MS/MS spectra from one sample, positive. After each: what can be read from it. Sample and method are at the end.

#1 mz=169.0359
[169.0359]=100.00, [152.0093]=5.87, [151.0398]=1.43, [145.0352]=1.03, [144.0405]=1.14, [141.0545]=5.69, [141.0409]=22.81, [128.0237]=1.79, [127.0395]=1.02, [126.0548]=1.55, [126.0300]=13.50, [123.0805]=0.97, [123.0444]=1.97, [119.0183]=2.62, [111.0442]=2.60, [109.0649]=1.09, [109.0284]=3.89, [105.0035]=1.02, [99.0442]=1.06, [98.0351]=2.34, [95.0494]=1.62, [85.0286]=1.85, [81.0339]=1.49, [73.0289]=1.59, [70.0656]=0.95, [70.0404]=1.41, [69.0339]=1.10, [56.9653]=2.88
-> [M+H]+ of C5H4N4O3, probably Uric acid, O=c1[nH]c(=O)c2[nH]c(O)nc2[nH]1. Class: Imidazopyrimidines. Confidence 0.80. Retention time: 23 s.
Candidates for C5H4N4O3 [M+H]+, with the chance of each: Uric acid, O=c1[nH]c(=O)c2[nH]c(O)nc2[nH]1, p=80%; 2,4-dihydro-1H-pyrazolo[4,3-d]pyrimidine-3,5,7-trione, O=c1[nH]c(=O)c2[nH][nH]c(=O)c2[nH]1, p=4%; something else, p=16%
Peak formulas, by exact mass: m/z 169.0359 precursor; m/z 141.0409 C4H5N4O2+ (CO lost); m/z 126.0300 C4H4N3O2+ (HNCO lost); m/z 98.0351 C3H4N3O+ (C2HNO2 lost); m/z 73.0289 C3H5O2+ (C2N4O lost)

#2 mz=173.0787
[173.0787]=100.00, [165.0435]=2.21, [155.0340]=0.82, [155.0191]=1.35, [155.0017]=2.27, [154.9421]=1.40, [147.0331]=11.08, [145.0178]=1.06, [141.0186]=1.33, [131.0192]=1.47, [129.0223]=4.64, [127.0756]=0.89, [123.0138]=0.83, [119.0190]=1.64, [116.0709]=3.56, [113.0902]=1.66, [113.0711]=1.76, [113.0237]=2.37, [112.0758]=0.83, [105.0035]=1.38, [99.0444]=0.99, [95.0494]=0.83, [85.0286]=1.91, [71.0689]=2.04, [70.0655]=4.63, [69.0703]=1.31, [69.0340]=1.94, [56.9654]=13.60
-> By mass alone: 116.0709 C5H10NO2+, 113.0711 C5H9N2O+, 113.0237 C5H5O3+, 99.0444 C5H7O2+, 70.0655 C4H8N+. Often a marker: 70.0655 (proline immonium); isomers are possible. No formula scored well. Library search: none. Retention time: 24 s.

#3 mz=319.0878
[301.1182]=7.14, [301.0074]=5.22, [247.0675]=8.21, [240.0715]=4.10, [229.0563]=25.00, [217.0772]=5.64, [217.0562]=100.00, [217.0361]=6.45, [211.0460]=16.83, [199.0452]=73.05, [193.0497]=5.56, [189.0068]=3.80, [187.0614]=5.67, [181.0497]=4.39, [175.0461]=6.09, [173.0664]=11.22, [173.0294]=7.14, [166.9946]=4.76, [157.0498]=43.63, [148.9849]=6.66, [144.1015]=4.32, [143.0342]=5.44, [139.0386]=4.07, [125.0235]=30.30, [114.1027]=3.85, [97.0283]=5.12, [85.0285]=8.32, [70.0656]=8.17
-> By mass alone: 97.0283 C5H5O2+, 85.0285 C4H5O2+, 70.0656 C4H8N+. No formula scored well. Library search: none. Retention time: 26 s.

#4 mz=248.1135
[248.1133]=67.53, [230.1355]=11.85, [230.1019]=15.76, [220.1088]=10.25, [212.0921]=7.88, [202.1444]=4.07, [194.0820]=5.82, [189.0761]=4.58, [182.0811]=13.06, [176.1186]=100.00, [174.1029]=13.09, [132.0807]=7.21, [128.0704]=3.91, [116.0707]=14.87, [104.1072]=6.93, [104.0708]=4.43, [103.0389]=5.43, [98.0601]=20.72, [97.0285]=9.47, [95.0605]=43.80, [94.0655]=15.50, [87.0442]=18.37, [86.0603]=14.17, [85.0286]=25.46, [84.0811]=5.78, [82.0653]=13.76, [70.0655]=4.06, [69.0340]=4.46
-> Neutral losses: H2O to 230.1019, C5H8O4 to 116.0707, C6H10O5 to 86.0603. By mass alone: 174.1029 C10H12N3+, 116.0707 C5H10NO2+, 104.1072 C5H14NO+, 103.0389 C4H7O3+, 98.0601 C5H8NO+, 97.0285 C5H5O2+, 95.0605 C5H7N2+, 94.0655 C6H8N+, 87.0442 C4H7O2+, 86.0603 C4H8NO+, 85.0286 C4H5O2+, 84.0811 C5H10N+, 82.0653 C5H8N+. No formula scored well. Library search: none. Retention time: 26 s.

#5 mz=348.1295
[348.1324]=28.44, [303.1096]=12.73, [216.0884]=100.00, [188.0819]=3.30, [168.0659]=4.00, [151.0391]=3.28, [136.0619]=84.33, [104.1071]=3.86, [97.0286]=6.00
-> [M+H]+ of C15H17N5O5; best candidate, uncertain: Kinetin Riboside, OCC1OC(n2cnc3c(NCc4ccco4)ncnc32)C(O)C1O. This scan alone may not settle the call. Confidence 0.69. Retention time: 26 s.
Candidates for C15H17N5O5 [M+H]+, with the chance of each: Kinetin Riboside, OCC1OC(n2cnc3c(NCc4ccco4)ncnc32)C(O)C1O, p=69%; something else, p=31%
Peak formulas, by exact mass: m/z 348.1324 precursor; m/z 303.1096 C14H15N4O4+ (CH3NO lost); m/z 216.0884 C10H10N5O+ (C5H8O4 lost); m/z 136.0619 C5H6N5+; m/z 97.0286 C5H5O2+

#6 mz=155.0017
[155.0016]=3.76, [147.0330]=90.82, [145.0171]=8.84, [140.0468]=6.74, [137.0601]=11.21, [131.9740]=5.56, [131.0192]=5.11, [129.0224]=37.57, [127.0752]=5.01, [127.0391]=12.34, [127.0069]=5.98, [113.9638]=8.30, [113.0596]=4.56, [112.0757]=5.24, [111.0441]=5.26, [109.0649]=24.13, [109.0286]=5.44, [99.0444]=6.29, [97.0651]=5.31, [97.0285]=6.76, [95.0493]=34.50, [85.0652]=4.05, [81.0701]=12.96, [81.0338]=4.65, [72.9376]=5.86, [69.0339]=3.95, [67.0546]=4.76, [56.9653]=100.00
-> Reads as calcium adduct ion (CaC5H7O3+). Confidence 0.52. Retention time: 27 s.

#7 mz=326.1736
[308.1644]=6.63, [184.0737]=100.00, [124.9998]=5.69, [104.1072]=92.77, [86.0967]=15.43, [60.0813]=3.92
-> Ion C13H29NO6P+, likely [M+H]+ of C13H28NO6P; structure open. Confidence 0.76. Retention time: 28 s.
Peak formulas, by exact mass: m/z 184.0737 C5H15NO4P+ (C8H14O2 lost); m/z 124.9998 C2H6O4P+; m/z 104.1072 C5H14NO+; m/z 86.0967 C5H12N+

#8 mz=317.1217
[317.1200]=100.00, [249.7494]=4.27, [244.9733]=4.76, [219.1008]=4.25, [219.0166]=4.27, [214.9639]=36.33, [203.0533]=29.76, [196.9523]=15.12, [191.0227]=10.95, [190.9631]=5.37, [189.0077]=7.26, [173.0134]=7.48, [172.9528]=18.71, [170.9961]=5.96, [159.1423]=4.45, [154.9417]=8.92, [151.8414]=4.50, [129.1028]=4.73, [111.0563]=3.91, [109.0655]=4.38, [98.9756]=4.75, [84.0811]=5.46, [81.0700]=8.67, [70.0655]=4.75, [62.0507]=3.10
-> By mass alone: 129.1028 C6H13N2O+, 109.0655 C7H9O+, 84.0811 C5H10N+, 81.0700 C6H9+, 70.0655 C4H8N+. Often a marker: 84.0811 (lysine or pipecolate immonium); isomers are possible. No formula scored well. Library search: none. Retention time: 28 s.

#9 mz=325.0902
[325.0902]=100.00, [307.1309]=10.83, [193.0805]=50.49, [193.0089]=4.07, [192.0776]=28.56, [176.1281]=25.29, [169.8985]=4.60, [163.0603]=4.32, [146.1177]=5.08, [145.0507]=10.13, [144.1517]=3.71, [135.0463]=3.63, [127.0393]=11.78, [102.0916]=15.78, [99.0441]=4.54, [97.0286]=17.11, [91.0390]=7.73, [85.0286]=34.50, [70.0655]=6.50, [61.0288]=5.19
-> By mass alone: 163.0603 C6H11O5+, 146.1177 C7H16NO2+, 145.0507 C7H5N4+, 127.0393 C6H7O3+, 102.0916 C5H12NO+, 99.0441 C5H7O2+, 97.0286 C5H5O2+, 91.0390 C3H7O3+, 85.0286 C4H5O2+, 70.0655 C4H8N+, 61.0288 C2H5O2+. No formula scored well. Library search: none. Retention time: 29 s.

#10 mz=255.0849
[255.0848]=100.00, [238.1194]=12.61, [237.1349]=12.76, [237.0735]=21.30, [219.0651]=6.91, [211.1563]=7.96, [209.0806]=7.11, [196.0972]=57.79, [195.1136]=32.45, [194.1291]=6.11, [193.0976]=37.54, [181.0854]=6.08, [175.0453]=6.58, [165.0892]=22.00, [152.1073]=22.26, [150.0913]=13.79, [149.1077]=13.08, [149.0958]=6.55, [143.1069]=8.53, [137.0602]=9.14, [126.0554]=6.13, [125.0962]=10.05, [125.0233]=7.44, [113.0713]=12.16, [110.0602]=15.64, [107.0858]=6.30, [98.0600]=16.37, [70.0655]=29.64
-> Neutral losses: H2O to 237.0735, CH2O2 to 209.0806, C2H2O3 to 181.0854. By mass alone: 150.0913 C9H12NO+, 143.1069 C8H15O2+, 137.0602 C8H9O2+, 126.0554 C6H8NO2+, 125.0962 C8H13O+, 125.0233 C6H5O3+, 113.0713 C5H9N2O+, 110.0602 C6H8NO+, 107.0858 C8H11+, 98.0600 C5H8NO+, 70.0655 C4H8N+. Often a marker: 70.0655 (proline immonium); isomers are possible. No formula scored well. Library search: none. Retention time: 30 s.

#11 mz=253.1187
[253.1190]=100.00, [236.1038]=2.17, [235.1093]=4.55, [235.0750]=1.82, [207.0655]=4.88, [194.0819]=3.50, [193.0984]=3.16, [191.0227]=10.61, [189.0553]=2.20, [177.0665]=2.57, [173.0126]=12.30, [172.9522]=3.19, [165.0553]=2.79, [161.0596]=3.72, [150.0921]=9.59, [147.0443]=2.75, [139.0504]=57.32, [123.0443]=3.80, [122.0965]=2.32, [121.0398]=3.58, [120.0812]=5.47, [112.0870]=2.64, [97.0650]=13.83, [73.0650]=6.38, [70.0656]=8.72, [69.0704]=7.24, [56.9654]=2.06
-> Ion C12H17N2O4+, likely [M+H]+ of C12H16N2O4; structure open. Confidence 0.71. Retention time: 30 s.
Peak formulas, by exact mass: m/z 253.1190 precursor; m/z 207.0655 C11H11O4+ (CH6N2 lost); m/z 194.0819 C10H12NO3+ (C2H5NO lost); m/z 193.0984 C10H13N2O2+ (C2H4O2 lost); m/z 177.0665 C9H9N2O2+ (C3H8O2 lost); m/z 165.0553 C9H9O3+ (C3H8N2O lost); m/z 161.0596 C10H9O2+ (C2H8N2O2 lost); m/z 150.0921 C9H12NO+ (C3H5NO3 lost); m/z 147.0443 C9H7O2+ (C3H10N2O2 lost); m/z 139.0504 C6H7N2O2+ (C6H10O2 lost); m/z 123.0443 C7H7O2+ (C5H10N2O2 lost); m/z 122.0965 C8H12N+ (C4H5NO4 lost); m/z 121.0398 C6H5N2O+ (C6H12O3 lost); m/z 120.0812 C8H10N+ (C4H7NO4 lost); m/z 97.0650 C6H9O+ (C6H8N2O3 lost); m/z 73.0650 C4H9O+ (C8H8N2O3 lost); m/z 70.0656 C4H8N+ (C8H9NO4 lost); m/z 69.0704 C5H9+ (C7H8N2O4 lost)

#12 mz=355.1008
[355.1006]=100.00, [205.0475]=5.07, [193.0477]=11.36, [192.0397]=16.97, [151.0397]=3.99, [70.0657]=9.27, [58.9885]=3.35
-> Neutral losses: C6H10O5 to 193.0477. By mass alone: 70.0657 C4H8N+. Often a marker: 70.0657 (proline immonium); isomers are possible. No formula scored well. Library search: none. Retention time: 30 s.

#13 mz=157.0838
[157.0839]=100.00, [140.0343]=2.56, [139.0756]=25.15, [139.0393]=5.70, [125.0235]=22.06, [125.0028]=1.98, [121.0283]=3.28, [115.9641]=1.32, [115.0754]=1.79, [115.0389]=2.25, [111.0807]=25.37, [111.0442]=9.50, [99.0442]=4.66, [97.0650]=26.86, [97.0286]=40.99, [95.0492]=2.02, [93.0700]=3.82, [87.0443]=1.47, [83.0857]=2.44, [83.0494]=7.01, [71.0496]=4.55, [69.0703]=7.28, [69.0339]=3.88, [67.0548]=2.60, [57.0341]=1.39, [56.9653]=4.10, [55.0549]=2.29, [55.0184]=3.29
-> By mass alone: 111.0442 C6H7O2+, 99.0442 C5H7O2+, 97.0286 C5H5O2+, 83.0494 C5H7O+. No formula scored well. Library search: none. Retention time: 30 s.

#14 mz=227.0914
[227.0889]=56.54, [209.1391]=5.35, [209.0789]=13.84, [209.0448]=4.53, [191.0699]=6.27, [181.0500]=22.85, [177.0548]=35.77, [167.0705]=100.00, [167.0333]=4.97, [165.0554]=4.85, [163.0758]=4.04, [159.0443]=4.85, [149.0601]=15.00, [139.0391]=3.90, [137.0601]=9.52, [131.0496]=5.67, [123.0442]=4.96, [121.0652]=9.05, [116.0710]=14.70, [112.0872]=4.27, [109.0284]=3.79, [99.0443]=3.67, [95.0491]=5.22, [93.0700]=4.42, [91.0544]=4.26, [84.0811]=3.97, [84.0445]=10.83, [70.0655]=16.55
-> Neutral losses: C2H6O to 181.0500, C2H4O2 to 167.0705. By mass alone: 137.0601 C8H9O2+, 121.0652 C8H9O+, 116.0710 C5H10NO2+, 95.0491 C6H7O+, 84.0445 C4H6NO+, 70.0655 C4H8N+. Often a marker: 70.0655 (proline immonium); isomers are possible. No formula scored well. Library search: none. Retention time: 31 s.

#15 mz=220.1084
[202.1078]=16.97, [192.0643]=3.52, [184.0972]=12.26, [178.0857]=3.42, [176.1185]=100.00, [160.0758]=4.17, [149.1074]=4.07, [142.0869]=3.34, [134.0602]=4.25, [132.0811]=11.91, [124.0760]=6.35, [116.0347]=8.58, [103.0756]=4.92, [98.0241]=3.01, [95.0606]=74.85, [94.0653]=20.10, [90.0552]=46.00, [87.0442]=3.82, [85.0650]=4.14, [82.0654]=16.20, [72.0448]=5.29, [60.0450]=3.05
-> Ion C11H14N3O2+, likely [M+H]+ of C11H13N3O2; structure open. Confidence 0.79. Retention time: 31 s.
Peak formulas, by exact mass: m/z 176.1185 C10H14N3+ (CO2 lost); m/z 160.0758 C10H10NO+ (CH4N2O lost); m/z 149.1074 C9H13N2+ (C2HNO2 lost); m/z 134.0602 C8H8NO+ (C3H6N2O lost); m/z 132.0811 C9H10N+ (C2H4N2O2 lost); m/z 124.0760 C7H10NO+ (C4H4N2O lost); m/z 103.0756 C5H11O2+ (C6H3N3 lost); m/z 95.0606 C5H7N2+ (C6H7NO2 lost); m/z 94.0653 C6H8N+ (C5H6N2O2 lost); m/z 90.0552 C3H8NO2+ (C8H6N2 lost); m/z 85.0650 C5H9O+ (C6H5N3O lost); m/z 82.0654 C5H8N+ (C6H6N2O2 lost); m/z 72.0448 C3H6NO+ (C8H8N2O lost)

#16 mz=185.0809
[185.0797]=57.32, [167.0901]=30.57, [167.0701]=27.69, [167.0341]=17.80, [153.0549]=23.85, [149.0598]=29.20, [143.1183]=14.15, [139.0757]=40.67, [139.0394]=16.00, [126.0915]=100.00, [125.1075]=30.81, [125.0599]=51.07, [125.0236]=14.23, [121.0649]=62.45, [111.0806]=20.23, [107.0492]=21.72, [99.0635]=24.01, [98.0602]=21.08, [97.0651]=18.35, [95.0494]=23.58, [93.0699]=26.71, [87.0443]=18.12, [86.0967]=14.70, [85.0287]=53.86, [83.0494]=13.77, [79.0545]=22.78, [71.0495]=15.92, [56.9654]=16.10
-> Neutral losses: 2 H2O to 149.0598, CH2O2 to 139.0757, C2H4O2 to 125.0599, CH2O2 + H2O to 121.0649. By mass alone: 153.0549 C8H9O3+, 139.0757 C8H11O2+, 139.0394 C7H7O3+, 125.0599 C7H9O2+, 125.0236 C6H5O3+, 121.0649 C8H9O+, 111.0806 C7H11O+, 107.0492 C7H7O+, 97.0651 C6H9O+, 95.0494 C6H7O+, 93.0699 C7H9+, 87.0443 C4H7O2+, 85.0287 C4H5O2+, 83.0494 C5H7O+, 79.0545 C6H7+, 71.0495 C4H7O+. No formula scored well. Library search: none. Retention time: 33 s.

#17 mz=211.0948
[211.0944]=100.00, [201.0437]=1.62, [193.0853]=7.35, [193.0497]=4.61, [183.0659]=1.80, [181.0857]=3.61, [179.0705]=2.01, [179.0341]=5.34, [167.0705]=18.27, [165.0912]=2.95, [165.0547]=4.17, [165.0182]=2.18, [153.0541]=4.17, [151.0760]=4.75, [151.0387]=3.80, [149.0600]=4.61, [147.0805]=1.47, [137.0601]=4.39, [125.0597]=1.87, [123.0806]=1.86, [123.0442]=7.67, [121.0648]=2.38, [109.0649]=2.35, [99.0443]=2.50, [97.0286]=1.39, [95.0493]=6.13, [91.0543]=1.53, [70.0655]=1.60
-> Tentative composition C9H16NaO4+. Retention time: 33 s.

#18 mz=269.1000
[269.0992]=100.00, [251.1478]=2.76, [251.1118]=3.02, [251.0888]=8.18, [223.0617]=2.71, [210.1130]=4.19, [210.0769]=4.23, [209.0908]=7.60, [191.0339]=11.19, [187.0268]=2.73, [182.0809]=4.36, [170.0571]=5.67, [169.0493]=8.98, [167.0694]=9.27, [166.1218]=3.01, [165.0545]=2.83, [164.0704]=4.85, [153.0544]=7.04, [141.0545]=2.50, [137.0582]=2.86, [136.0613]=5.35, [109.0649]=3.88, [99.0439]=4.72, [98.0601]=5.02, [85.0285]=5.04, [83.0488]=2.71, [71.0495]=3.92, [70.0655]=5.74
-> Neutral losses: H2O to 251.0888, C5H8O4 to 137.0582. By mass alone: 153.0544 C8H9O3+, 141.0545 C7H9O3+, 109.0649 C7H9O+, 99.0439 C5H7O2+, 98.0601 C5H8NO+, 85.0285 C4H5O2+, 83.0488 C5H7O+, 71.0495 C4H7O+, 70.0655 C4H8N+. Often a marker: 70.0655 (proline immonium); isomers are possible. No formula scored well. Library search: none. Retention time: 34 s.

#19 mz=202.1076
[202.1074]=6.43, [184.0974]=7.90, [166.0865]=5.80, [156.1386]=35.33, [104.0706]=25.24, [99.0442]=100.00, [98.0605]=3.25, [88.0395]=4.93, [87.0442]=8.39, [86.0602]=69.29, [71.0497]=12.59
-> [M+H]+ of C9H15NO4, probably 4-(4-oxopentanoylamino)butanoic acid, CC(=O)CCC(=O)NCCCC(=O)O. Confidence 0.77. Retention time: 35 s.
Candidates for C9H15NO4 [M+H]+, with the chance of each: 4-(4-oxopentanoylamino)butanoic acid, CC(=O)CCC(=O)NCCCC(=O)O, p=77%; something else, p=23%
Peak formulas, by exact mass: m/z 202.1074 precursor; m/z 184.0974 C9H14NO3+ (H2O lost); m/z 166.0865 C9H12NO2+ (2 H2O lost); m/z 104.0706 C4H10NO2+ (C5H6O2 lost); m/z 99.0442 C5H7O2+ (C4H9NO2 lost); m/z 88.0395 C3H6NO2+ (C6H10O2 lost); m/z 87.0442 C4H7O2+ (C5H9NO2 lost); m/z 86.0602 C4H8NO+ (C5H8O3 lost); m/z 71.0497 C4H7O+ (C5H9NO3 lost)

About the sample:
Organism or sample type: Homo sapiens
MS platform: Q Exactive
Run details: material: saliva swab; clinical group: Staphylococcus aureus device infection; method: C18 reverse phase, positive ESI, Q Exactive; time: day 3; treatment: bacteriophage therapy with antibiotics; extract: methanol-water (4:1)
Study: Bacteriophage
Repository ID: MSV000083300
